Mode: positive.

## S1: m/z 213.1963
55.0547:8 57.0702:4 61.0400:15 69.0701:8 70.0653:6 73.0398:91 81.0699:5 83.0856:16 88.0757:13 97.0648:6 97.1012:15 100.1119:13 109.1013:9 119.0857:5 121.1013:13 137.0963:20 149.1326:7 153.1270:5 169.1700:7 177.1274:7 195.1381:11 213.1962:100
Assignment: C12H25N2O+; most likely C12H24N2O as [M+H]+. No structure assigned. (p = 0.84). Retention time: 3.6 min.
Assigned peaks: 55.0547: C4H7+; 57.0702: C4H9+; 69.0701: C5H9+; 70.0653: C4H8N+; 73.0398: C2H5N2O+; 81.0699: C6H9+; 83.0856: C6H11+; 88.0757: C4H10NO+; 97.0648: C6H9O+; 97.1012: C7H13+; 100.1119: C6H14N+; 109.1013: C8H13+; 121.1013: C9H13+ (loss of C3H12N2O); 149.1326: C11H17+ (loss of CH8N2O); 153.1270: C10H17O+ (loss of C2H8N2); 169.1700: C10H21N2+ (loss of C2H4O); 213.1962: C12H25N2O+ precursor

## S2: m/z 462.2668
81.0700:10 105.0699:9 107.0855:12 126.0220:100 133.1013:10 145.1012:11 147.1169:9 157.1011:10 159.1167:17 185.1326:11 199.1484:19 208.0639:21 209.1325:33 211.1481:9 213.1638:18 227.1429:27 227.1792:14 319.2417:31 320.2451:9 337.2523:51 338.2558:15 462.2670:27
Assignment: Ion formula probably C26H40NO4S+. Possibly formed in the source. (p = 0.64). Retention time: 3.6 min.
Assigned peaks: 81.0700: C6H9+; 105.0699: C8H9+; 107.0855: C8H11+; 126.0220: C2H8NO3S+; 133.1013: C10H13+; 145.1012: C11H13+; 147.1169: C11H15+; 157.1011: C12H13+; 159.1167: C12H15+; 185.1326: C14H17+; 199.1484: C15H19+; 208.0639: C7H14NO4S+; 209.1325: C16H17+; 211.1481: C16H19+; 213.1638: C16H21+; 227.1429: C16H19O+; 227.1792: C17H23+; 319.2417: C24H31+; 337.2523: C24H33O+; 462.2670: C26H40NO4S+ precursor

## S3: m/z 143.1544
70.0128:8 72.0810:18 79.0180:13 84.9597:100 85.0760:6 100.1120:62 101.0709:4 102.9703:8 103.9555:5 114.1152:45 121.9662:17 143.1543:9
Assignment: C8H19N2+; most likely C8H18N2 as [M+H]+. No structure assigned. Much of the strong signal is not assigned to this ion. Retention time: 3.7 min.

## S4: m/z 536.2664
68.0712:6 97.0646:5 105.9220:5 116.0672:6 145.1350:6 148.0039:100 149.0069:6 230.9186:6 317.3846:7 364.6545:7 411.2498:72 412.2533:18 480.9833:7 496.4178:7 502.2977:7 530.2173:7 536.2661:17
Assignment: Ion formula probably C26H43NNaO7S+. This ion alone may not settle the call. (p = 0.60). Retention time: 3.6 min.
Assigned peaks: 97.0646: C6H9O+; 411.2498: C24H36NaO4+; 536.2661: C26H43NNaO7S+ precursor

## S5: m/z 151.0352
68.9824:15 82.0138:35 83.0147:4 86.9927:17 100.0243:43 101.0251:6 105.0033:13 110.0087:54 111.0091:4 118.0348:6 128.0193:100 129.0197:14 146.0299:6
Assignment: Probably not a sample metabolite as such: magnesium adduct ion, MgC5H7N2O2+. (p = 0.79). Retention time: 3.7 min.

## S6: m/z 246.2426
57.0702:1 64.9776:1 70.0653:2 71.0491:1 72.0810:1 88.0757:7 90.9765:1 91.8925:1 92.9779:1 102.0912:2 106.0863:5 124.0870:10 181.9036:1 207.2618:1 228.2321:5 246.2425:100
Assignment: The ion is C14H32NO2+. Class: Fatty Acyls. (p = 1.00). Retention time: 3.7 min.
Assigned peaks: 57.0702: C4H9+; 71.0491: C4H7O+; 228.2321: C14H30NO+ (loss of H2O); 246.2425: C14H32NO2+ precursor

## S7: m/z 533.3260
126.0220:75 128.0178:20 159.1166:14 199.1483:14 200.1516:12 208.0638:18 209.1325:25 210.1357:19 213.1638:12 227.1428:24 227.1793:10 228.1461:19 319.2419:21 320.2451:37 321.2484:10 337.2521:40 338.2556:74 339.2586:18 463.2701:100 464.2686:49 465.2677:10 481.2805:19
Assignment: Ion formula probably C26H49N2O7S+. (p = 0.83). Retention time: 3.6 min.
Assigned peaks: 126.0220: C2H8NO3S+; 159.1166: C12H15+; 199.1483: C15H19+; 208.0638: C7H14NO4S+; 210.1357: C11H18N2O2+•; 213.1638: C16H21+; 227.1428: C16H19O+; 227.1793: C17H23+; 320.2451: C19H32N2O2+•; 338.2556: C19H34N2O3+•; 464.2686: C22H42NO7S+ (loss of C4H7N)

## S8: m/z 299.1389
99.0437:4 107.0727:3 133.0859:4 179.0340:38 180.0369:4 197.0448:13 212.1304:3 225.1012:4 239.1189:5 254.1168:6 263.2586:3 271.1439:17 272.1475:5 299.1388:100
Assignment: Ion formula probably C17H19N2O3+. A better scan would help confirm this. Retention time: 3.6 min.

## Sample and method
Source: Mus sp.
Mass spectrometer: Q Exactive
This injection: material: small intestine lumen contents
Study: Mice GI lumen contents
Tags: Metabolomics, Mice, Mice GI contents
